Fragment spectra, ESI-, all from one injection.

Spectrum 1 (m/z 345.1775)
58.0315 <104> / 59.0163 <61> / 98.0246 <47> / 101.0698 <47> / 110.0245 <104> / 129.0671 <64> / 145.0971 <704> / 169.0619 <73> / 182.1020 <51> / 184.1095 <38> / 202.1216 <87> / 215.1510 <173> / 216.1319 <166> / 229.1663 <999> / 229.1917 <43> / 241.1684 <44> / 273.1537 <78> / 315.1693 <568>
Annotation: Likely formula C14H26N4O6 ([M-H]-, ion C14H25N4O6-). It comes off at 398 s. Energy setting: 30.

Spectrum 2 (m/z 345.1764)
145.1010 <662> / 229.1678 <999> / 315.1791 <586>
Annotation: Composition C14H25N4O6-; not identified further. This scan alone may not settle the call. It comes off at 398 s. Energy setting: 30.

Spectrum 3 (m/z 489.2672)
429.2487 <215> / 459.2568 <999> C19H35N6O7- (CH2O lost) / 489.2668 <726> C20H37N6O8- precursor
Annotation: Best ion formula, uncertain: C20H37N6O8-. This scan alone may not settle the call. Estimated probability 0.78. It comes off at 400 s. Energy setting: 30.

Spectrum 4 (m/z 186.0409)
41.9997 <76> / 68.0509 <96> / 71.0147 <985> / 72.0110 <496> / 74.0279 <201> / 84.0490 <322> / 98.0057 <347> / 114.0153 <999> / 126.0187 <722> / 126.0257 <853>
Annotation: Best ion formula, uncertain: C7H8NO5-. Much of the strong signal is not assigned to this ion. It comes off at 400 s. Energy setting: 30.

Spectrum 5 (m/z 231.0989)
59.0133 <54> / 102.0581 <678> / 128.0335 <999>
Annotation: Best ion formula, uncertain: C9H15N2O5-. This scan alone may not settle the call. Much of the strong signal is not assigned to this ion. It comes off at 400 s. Energy setting: 30.

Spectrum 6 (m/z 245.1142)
102.0554 <892> C4H8NO2- / 126.0209 <71> / 127.0891 <818> / 128.0345 <999> C5H6NO3- / 146.0422 <457> / 153.0667 <234> C7H9N2O2- (C3H8O3 lost) / 157.1369 <158> / 171.0771 <206> C7H11N2O3- (C3H6O2 lost) / 215.0654 <278>
Annotation: Best ion formula, uncertain: C10H17N2O5-. Estimated probability 0.78. It comes off at 400 s. Energy setting: 30.

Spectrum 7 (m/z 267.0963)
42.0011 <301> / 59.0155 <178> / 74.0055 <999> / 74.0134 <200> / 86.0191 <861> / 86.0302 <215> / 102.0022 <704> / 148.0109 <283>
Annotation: Best ion formula, uncertain: C10H16N2NaO5-. Another ion of the same compound would help confirm this. Much of the strong signal is not assigned to this ion. The spectrum may be mixed. It comes off at 400 s. Energy setting: 30.

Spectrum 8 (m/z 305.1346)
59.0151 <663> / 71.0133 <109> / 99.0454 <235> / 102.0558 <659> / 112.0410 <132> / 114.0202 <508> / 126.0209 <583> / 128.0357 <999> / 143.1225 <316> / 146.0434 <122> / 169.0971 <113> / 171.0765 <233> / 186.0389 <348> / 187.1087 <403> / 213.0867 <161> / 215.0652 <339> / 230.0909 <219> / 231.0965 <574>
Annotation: Precursor loses C8H13NO5 to 102.0558. Small ions: 128.0357 C5H6NO3-, 114.0202 C4H4NO3-, 112.0410 C5H6NO2-, 102.0558 C4H8NO2-, 99.0454 C5H7O2-, 71.0133 C3H3O2-. Formula: undetermined. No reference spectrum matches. It comes off at 400 s. Energy setting: 30.

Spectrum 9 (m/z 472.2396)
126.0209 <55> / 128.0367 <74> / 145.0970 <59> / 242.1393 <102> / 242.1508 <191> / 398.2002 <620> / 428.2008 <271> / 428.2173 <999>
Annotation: Best ion formula, uncertain: C20H34N5O8-. It comes off at 406 s. Energy setting: 30.

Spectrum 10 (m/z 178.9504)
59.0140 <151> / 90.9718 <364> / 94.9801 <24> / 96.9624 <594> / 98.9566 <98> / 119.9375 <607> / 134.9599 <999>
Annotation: Likely inorganic or metal-containing ion. Estimated probability 0.80. It comes off at 410 s. Energy setting: 30.

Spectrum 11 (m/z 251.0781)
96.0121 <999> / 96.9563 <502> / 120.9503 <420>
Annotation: Best ion formula, uncertain: C10H11N4O4-. This scan alone may not settle the call. Much of the strong signal is not assigned to this ion. It comes off at 410 s. Energy setting: 30.

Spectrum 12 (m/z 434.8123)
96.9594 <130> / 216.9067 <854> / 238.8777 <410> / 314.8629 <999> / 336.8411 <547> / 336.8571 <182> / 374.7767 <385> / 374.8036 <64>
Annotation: Likely inorganic or metal-containing ion. Estimated probability 0.80. It comes off at 410 s. Energy setting: 30.

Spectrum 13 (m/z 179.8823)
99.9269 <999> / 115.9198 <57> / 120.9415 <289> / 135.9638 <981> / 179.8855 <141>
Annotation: Likely inorganic or metal-containing ion. Estimated probability 0.80. It comes off at 411 s. Energy setting: 30.

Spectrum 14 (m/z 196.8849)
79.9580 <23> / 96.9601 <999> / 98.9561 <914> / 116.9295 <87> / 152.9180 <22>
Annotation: Likely inorganic or metal-containing ion. Estimated probability 0.80. The spectrum may be mixed. It comes off at 411 s. Energy setting: 30.

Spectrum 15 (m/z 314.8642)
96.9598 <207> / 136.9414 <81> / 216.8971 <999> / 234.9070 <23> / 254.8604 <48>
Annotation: Likely inorganic or metal-containing ion. Estimated probability 0.80. It comes off at 411 s. Energy setting: 30.

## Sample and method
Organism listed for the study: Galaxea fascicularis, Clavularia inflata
Instrument: ABI Sciex 6600 TripleTOF
Material: whole coral holobiont
Time: 72 h
Treatment: control (27 °C)
Method: HILIC, negative mode
This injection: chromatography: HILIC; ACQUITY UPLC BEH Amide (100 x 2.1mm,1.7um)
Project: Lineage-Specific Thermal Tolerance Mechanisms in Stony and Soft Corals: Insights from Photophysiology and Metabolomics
